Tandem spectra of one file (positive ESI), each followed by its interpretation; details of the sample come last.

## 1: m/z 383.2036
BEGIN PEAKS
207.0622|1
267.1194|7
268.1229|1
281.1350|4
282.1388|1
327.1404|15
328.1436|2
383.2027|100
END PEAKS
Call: Mass differences fit C4H8 to 327.1404. Peaks explained: 327.1404 C14H24NaO7+, 281.1350 C13H22NaO5+, 267.1194 C12H20NaO5+, 207.0622 C9H12NaO4+. Likely Tributyl citrate, CCCCOC(=O)CC(O)(CC(=O)OCCCC)C(=O)OCCCC (C18H32O7, [M+Na]+). Estimated probability 0.86. RT = 582 s.
Possible structures for C18H32O7 [M+Na]+ (probability): 0.86 Tributyl citrate, CCCCOC(=O)CC(O)(CC(=O)OCCCC)C(=O)OCCCC; 0.06 tris(2-methylpropyl) 2-hydroxypropane-1,2,3-tricarboxylate, CC(C)COC(=O)CC(O)(CC(=O)OCC(C)C)C(=O)OCC(C)C; 0.08 not listed

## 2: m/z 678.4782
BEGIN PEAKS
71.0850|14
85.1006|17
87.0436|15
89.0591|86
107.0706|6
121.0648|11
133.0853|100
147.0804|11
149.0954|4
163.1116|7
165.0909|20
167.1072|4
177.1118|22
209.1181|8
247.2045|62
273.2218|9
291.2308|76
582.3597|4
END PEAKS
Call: Peaks explained: 133.0853 C6H13O3+, 89.0591 C4H9O2+. [M+NH4]+ of C35H64O11; a weak lead is CCCCCCCCCc1ccc(OCCOCCOCCOCCOCCOCCOCCOCCOCCOCCO)cc1 or something close to it. Estimated probability 0.52. RT = 591 s.
Possible structures for C35H64O11 [M+NH4]+ (probability): 0.17 CCCCCCCCCc1ccc(OCCOCCOCCOCCOCCOCCOCCOCCOCCOCCO)cc1; 0.14 CCCCCCC(C)(C)c1ccc(OCCOCCOCCOCCOCCOCCOCCOCCOCCOCCO)cc1; 0.06 CC(C)CC(C)CC(C)c1ccc(OCCOCCOCCOCCOCCOCCOCCOCCOCCOCCO)cc1; 0.63 not listed

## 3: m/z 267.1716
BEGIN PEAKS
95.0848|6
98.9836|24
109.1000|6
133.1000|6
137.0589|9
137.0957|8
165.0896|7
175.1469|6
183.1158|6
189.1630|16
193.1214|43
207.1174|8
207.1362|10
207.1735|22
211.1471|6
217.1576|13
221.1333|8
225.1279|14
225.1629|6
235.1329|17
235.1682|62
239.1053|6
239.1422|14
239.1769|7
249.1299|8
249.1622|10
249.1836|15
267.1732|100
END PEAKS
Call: Mass differences fit CO to 239.1769. Composition C12H28O4P+; not identified further. This scan alone may not settle the call. RT = 554 s

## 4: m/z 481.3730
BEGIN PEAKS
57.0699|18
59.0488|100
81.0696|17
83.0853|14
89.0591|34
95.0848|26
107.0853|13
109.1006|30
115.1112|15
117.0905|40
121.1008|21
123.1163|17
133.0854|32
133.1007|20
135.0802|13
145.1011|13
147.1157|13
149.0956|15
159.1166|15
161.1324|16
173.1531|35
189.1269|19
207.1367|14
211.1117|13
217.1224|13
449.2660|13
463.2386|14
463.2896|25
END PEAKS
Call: Main product ions: 173.1531 C10H21O2+, 117.0905 C6H13O2+, 59.0488 C3H7O+. C25H53O8+; most likely C25H52O8 as [M+H]+. No structure assigned. Class: Organooxygen compounds. Estimated probability 0.76. RT = 573 s

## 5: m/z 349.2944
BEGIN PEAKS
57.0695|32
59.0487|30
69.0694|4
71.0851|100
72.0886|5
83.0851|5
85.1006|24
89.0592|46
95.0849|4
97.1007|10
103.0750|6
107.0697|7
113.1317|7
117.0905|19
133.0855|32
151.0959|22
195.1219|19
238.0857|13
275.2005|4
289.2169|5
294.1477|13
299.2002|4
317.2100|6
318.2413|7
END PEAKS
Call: Fragments: 151.0959 C6H15O4+, 117.0905 C6H13O2+, 85.1006 C6H13+, 71.0851 C5H11+, 59.0487 C3H7O+, 57.0695 C4H9+. [M+H]+ of C19H40O5; a weak lead is 2-[2-[2-(2-undecoxyethoxy)ethoxy]ethoxy]ethanol, CCCCCCCCCCCOCCOCCOCCOCCO or something close to it. Class: Organooxygen compounds. Estimated probability 0.66. RT = 588 s.
Possible structures for C19H40O5 [M+H]+ (probability): 0.66 2-[2-[2-(2-undecoxyethoxy)ethoxy]ethoxy]ethanol, CCCCCCCCCCCOCCOCCOCCOCCO; 0.34 not listed

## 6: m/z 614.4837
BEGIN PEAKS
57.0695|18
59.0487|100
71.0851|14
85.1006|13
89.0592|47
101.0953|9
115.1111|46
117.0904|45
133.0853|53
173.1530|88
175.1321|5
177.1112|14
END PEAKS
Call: Peaks explained: 173.1530 C10H21O2+, 133.0853 C6H13O3+, 117.0904 C6H13O2+, 115.1111 C7H15O+, 89.0592 C4H9O2+, 59.0487 C3H7O+. [M+NH4]+ of C31H64O10; a weak lead is CCCCCCCCCCCCCOCCOCCOCCOCCOCCOCCOCCOCCOCCO or something close to it. Class: Organooxygen compounds. Estimated probability 0.52. RT = 603 s.
Possible structures for C31H64O10 [M+NH4]+ (probability): 0.09 CCCCCCCCCCCCCOCCOCCOCCOCCOCCOCCOCCOCCOCCO; 0.07 CCCCCCCCCCOCC(C)OCC(C)OCC(C)OCCOCCOCCOCCOCCOCCO; 0.05 CCCCCCCOCC(C)OCC(C)OCC(C)OCC(C)OCC(C)OCC(C)OCCOCCOCCO (in silico); 0.79 not listed

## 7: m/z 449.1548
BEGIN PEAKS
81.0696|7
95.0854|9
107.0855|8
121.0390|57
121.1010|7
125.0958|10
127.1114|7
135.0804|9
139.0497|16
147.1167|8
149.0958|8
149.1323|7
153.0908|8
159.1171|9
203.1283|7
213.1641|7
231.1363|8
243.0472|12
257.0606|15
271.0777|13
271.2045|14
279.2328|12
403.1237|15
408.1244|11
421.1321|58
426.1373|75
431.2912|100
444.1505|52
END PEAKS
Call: Fragments with one fitting formula: 139.0497 C6H7N2O2+, 125.0958 C8H13O+, 95.0854 C7H11+. RT = 553 s

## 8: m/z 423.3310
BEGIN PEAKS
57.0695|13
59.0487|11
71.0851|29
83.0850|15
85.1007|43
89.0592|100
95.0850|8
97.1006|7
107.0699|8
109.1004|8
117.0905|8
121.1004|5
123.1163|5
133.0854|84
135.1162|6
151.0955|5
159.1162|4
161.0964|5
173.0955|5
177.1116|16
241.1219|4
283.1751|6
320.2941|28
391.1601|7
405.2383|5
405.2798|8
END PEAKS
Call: Assigned ions: 133.0854 C6H13O3+, 89.0592 C4H9O2+. [M+H]+ of C22H46O7; a weak lead is CCCCCCCCCCOCCOCCOCCOCCOCCOCCO or something close to it. Estimated probability 0.56. RT = 553 s.
Possible structures for C22H46O7 [M+H]+ (probability): 0.56 CCCCCCCCCCOCCOCCOCCOCCOCCOCCO; 0.44 not listed

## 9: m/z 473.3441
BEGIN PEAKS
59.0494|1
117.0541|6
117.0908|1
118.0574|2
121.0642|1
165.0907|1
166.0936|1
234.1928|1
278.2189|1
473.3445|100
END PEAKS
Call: C24H50NaO7+; most likely C24H50O7 as [M+Na]+. No structure assigned. Another ion of the same compound would help confirm this. Estimated probability 0.72. RT = 600 s

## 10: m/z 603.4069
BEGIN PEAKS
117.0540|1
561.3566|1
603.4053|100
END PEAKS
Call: Composition C30H60NaO10+; not identified further. Another ion of the same compound would help confirm this. RT = 569 s

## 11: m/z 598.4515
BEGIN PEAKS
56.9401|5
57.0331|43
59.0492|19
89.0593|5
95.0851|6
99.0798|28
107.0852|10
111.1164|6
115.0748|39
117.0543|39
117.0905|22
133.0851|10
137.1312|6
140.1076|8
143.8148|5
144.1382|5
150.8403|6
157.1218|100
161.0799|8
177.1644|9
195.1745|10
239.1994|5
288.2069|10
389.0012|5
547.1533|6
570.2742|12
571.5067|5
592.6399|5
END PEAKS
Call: Fragment formulas: 157.1218 C9H17O2+, 117.0905 C6H13O2+, 117.0543 C5H9O3+, 115.0748 C6H11O2+, 99.0798 C6H11O+, 57.0331 C3H5O+. Best ion formula, uncertain: C30H64NO10+. Estimated probability 0.51. RT = 569 s

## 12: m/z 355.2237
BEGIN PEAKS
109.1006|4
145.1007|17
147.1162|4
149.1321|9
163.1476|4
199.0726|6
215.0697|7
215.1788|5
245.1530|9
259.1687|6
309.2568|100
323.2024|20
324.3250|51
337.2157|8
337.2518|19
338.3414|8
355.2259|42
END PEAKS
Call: Fragment formulas: 337.2157 C23H29O2+, 245.1530 C16H21O2+, 149.1321 C11H17+, 145.1007 C11H13+. Best ion formula, uncertain: C23H31O3+. RT = 569 s

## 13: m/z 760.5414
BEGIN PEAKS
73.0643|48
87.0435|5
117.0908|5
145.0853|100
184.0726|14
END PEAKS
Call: Fragments with one fitting formula: 145.0853 C7H13O3+, 87.0435 C4H7O2+, 73.0643 C4H9O+. RT = 581 s

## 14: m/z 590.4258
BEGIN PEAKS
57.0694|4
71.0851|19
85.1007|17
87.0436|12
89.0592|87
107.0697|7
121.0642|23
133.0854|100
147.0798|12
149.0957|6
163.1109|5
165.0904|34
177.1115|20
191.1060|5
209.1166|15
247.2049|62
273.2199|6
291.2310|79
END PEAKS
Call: Assigned ions: 291.2310 C19H31O2+, 247.2049 C17H27O+, 165.0904 C10H13O2+, 121.0642 C8H9O+. [M+NH4]+ of C31H56O9; a weak lead is CCCCCCCCCc1ccc(OCCOCCOCCOCCOCCOCCOCCOCCO)cc1 or something close to it. Class: Phenol ethers. Estimated probability 0.52. RT = 593 s.
Possible structures for C31H56O9 [M+NH4]+ (probability): 0.30 CCCCCCCCCc1ccc(OCCOCCOCCOCCOCCOCCOCCOCCO)cc1; 0.20 CCCCCCC(C)(C)c1ccc(OCCOCCOCCOCCOCCOCCOCCOCCO)cc1; 0.50 not listed

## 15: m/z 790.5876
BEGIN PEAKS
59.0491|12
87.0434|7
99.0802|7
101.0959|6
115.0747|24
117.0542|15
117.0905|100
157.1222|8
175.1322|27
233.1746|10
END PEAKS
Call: Peaks explained: 175.1322 C9H19O3+, 117.0905 C6H13O2+, 117.0542 C5H9O3+, 115.0747 C6H11O2+. Likely CC(O)COC(C)COC(C)COC(C)COC(C)COC(C)COC(C)COC(C)COC(C)COC(C)COC(C)COC(C)COC(C)CO (C39H80O14, [M+NH4]+). Class: Organooxygen compounds. Estimated probability 0.74. RT = 561 s.
Possible structures for C39H80O14 [M+NH4]+ (probability): 0.74 CC(O)COC(C)COC(C)COC(C)COC(C)COC(C)COC(C)COC(C)COC(C)COC(C)COC(C)COC(C)COC(C)CO; 0.26 not listed

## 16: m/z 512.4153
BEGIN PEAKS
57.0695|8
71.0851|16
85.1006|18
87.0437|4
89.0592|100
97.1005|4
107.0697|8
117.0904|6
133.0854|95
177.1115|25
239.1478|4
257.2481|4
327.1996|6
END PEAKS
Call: Fragment formulas: 177.1115 C8H17O4+, 133.0854 C6H13O3+, 89.0592 C4H9O2+, 85.1006 C6H13+, 71.0851 C5H11+, 57.0695 C4H9+. [M+NH4]+ of C26H54O8; a weak lead is Dodecylheptaglycol, CCCCCCCCCCCCOCCOCCOCCOCCOCCOCCOCCO or something close to it. Class: Organooxygen compounds. Estimated probability 0.69. RT = 608 s.
Possible structures for C26H54O8 [M+NH4]+ (probability): 0.69 Dodecylheptaglycol, CCCCCCCCCCCCOCCOCCOCCOCCOCCOCCOCCO; 0.31 not listed

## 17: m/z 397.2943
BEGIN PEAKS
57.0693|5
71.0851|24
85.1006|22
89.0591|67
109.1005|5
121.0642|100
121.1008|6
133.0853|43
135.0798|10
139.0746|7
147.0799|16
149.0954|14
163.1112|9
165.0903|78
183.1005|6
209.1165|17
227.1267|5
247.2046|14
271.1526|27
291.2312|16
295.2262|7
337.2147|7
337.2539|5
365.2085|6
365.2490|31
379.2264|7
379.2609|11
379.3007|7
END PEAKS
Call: [M+H]+ of C23H40O5; a weak lead is nonoxynol 4, CCCCCCCCCc1ccc(OCCOCCOCCOCCO)cc1 or something close to it. Estimated probability 0.51. RT = 598 s.
Possible structures for C23H40O5 [M+H]+ (probability): 0.25 CCCCCCC(C)(C)c1ccc(OCCOCCOCCOCCO)cc1; 0.19 nonoxynol 4, CCCCCCCCCc1ccc(OCCOCCOCCOCCO)cc1; 0.56 not listed

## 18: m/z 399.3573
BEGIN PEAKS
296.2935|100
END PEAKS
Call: C23H47N2O3+; most likely C23H46N2O3 as [M+H]+. No structure assigned. This scan alone may not settle the call. Estimated probability 0.90. RT = 552 s.
Possible structures for C23H46N2O3 [M+H]+ (probability): 0.46 pendecamaine, CCCCCCCCCCCCCCCC(=O)NCCC[N+](C)(C)CC(=O)[O-]; 0.54 not listed

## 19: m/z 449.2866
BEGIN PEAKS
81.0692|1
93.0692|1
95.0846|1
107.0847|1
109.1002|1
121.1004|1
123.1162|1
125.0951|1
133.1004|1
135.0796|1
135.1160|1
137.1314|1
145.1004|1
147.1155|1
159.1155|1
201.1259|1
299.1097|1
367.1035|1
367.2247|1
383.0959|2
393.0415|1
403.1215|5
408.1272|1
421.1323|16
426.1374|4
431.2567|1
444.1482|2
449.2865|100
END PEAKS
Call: Fragments with one fitting formula: 135.1160 C10H15+, 133.1004 C10H13+, 121.1004 C9H13+. RT = 574 s

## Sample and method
Source given for the study: environmental samples
Acquired on: LTQ Orbitrap Elite
Study design: Coastal water and aerosol were sampled near a polluted river mouth and a reference pier to test whether coastal water pollution transfers to the air in sea spray aerosol. Non-targeted LC-MS/MS profiled dissolved organic matter in water and aerosol extracts from several sites.
Run details: latitude and longitude as deposited: 32.58 N, 117.13 W; method: LC-MS/MS positive mode, LTQ Orbitrap Elite; site: Imperial Beach; setting: surf zone; material: seawater or river water; extract: PPL solid-phase extraction
Project: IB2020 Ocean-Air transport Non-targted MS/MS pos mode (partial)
